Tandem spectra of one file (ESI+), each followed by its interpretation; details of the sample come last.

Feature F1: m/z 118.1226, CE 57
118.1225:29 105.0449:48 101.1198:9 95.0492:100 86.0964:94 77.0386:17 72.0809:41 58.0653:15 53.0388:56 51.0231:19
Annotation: Composition C6H16NO+; not identified further. Confidence 0.99. The spectrum may be mixed. Elutes at 249 s.
Peak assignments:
118.1225 precursor
86.0964 C5H12N+ loss of CH4O
72.0809 C4H10N+ loss of C2H6O
58.0653 C3H8N+ loss of C3H8O
53.0388 C4H5+ loss of C2H11NO
Chance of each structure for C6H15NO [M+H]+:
N,N-diethylethanamine oxide, CC[N+]([O-])(CC)CC 21%
something else 79%

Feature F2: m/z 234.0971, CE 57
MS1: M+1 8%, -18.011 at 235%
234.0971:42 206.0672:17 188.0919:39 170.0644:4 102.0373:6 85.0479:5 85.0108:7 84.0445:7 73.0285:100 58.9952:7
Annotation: Ion C9H16NO6+, likely [M+H]+ of C9H15NO6; structure open. Confidence 0.77. Elutes at 251 s.
Peak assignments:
234.0971 precursor
188.0919 C8H14NO4+ loss of CH2O2
84.0445 C4H6NO+
73.0285 C3H5O2+
Chance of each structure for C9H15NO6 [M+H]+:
2-[bis(2-formyloxyethyl)amino]ethyl formate, O=COCCN(CCOC=O)CCOC=O 13%
3-[bis(2-carboxyethyl)amino]propanoic acid, O=C(O)CCN(CCC(=O)O)CCC(=O)O 5%
something else 82%

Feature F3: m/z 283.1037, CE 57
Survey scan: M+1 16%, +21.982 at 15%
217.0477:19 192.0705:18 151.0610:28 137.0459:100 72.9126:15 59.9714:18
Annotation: Ion C11H15N4O5+, likely [M+H]+ of C11H14N4O5; structure open. This scan alone may not settle the call. Confidence 0.82. Elutes at 249 s.
Peak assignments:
217.0477 C10H7N3O3+•
151.0610 C6H7N4O+
137.0459 C5H5N4O+
Chance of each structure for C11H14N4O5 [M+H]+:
CC1(O)C(O)C(CO)OC1n1cnc2c(=O)[nH]cnc21 30%
O=c1[nH]cnc2c1ncn2C1OC(CO)C(O)CC1O 7%
2'-O-Methylinosine, COC1C(O)C(CO)OC1n1cnc2c(O)ncnc21 6%
9-(3,4,5-trihydroxy-6-methyloxan-2-yl)-1H-purin-6-one, CC1OC(n2cnc3c(=O)[nH]cnc32)C(O)C(O)C1O 4%
CC1(O)C(CO)OC(n2cnc3c(=O)[nH]cnc32)C1O 3%
something else 50%

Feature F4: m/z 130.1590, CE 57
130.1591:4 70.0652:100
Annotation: Composition C8H20N+; not identified further. The spectrum may be mixed. Elutes at 249 s.

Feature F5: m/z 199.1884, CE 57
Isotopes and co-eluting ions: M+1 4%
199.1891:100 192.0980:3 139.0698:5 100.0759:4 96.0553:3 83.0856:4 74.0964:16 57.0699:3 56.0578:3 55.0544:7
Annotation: Tentatively Azacyclotridecan-2-one, O=C1CCCCCCCCCCCN1 (C12H23NO, [M+H]+). The selected precursor is its M+1 isotope peak. Confidence 0.56. Elutes at 249 s.

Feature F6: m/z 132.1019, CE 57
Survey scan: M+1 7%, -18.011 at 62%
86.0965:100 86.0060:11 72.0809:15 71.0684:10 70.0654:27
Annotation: Ion C6H14NO2+, likely [M+H]+ of C6H13NO2; structure open. Confidence 0.89. Elutes at 250 s.
Peak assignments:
86.0965 C5H12N+ loss of CH2O2
72.0809 C4H10N+ loss of C2H4O2
70.0654 C4H8N+ loss of C2H6O2

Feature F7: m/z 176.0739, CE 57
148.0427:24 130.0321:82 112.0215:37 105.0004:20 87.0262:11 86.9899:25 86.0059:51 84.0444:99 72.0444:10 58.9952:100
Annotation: Ion C7H14NO2S+, likely [M+H]+ of C7H13NO2S; structure open. Likely class: Carboxylic acids and derivatives. Confidence 0.82. The spectrum may be mixed. Elutes at 250 s.
Peak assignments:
148.0427 C5H10NO2S+ loss of C2H4
130.0321 C5H8NOS+ loss of C2H6O
112.0215 C5H6NS+ loss of C2H8O2
105.0004 C3H5O2S+ loss of C4H9N
87.0262 C4H7S+ loss of C3H7NO2
86.9899 C3H3OS+ loss of C4H11NO
86.0059 C3H4NS+ loss of C4H10O2
84.0444 C4H6NO+ loss of C3H8OS
72.0444 C3H6NO+
58.9952 C2H3S+
Chance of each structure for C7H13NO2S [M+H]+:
2-propyl-1,3-thiazolidine-4-carboxylic acid, CCCC1NC(C(=O)O)CS1 18%
2-propan-2-yl-1,3-thiazolidine-4-carboxylic acid, CC(C)C1NC(C(=O)O)CS1 7%
something else 75%

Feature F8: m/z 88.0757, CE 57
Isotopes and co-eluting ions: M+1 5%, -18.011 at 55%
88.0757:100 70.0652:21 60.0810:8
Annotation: Ion C4H10NO+, likely [M+H]+ of C4H9NO; structure open. Confidence 0.86. Elutes at 249 s.
Peak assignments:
88.0757 precursor
70.0652 C4H8N+ loss of H2O
60.0810 C3H10N+ loss of CO

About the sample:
Organism or sample type: Homo sapiens
MS platform: Thermo Q Exactive HF hybrid Orbitrap
Sample: treatment: mock infection (DMEM only); strain: A549; material: A549 cells; time: 4 days; genotype: Human
Study: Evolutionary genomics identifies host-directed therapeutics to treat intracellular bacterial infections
